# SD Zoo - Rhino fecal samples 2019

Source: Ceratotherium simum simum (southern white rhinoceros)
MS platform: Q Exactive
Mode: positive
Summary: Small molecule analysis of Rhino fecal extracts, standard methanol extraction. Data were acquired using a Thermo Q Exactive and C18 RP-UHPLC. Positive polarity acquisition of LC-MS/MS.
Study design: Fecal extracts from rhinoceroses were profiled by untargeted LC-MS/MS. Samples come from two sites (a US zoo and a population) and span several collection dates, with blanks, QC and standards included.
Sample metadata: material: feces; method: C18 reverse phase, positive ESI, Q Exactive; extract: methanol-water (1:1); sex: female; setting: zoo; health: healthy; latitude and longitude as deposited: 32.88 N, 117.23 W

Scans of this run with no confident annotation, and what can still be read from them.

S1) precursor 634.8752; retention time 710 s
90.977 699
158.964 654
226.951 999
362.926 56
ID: Likely inorganic or metal-containing ion. Estimated probability 0.80.

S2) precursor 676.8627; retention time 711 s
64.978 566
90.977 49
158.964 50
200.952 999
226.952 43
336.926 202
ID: Likely inorganic or metal-containing ion. Estimated probability 0.80.

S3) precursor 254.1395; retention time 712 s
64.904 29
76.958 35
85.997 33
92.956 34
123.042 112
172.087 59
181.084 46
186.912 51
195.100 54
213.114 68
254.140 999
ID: Ion formula probably C14H16N5+. A better scan would help confirm this.
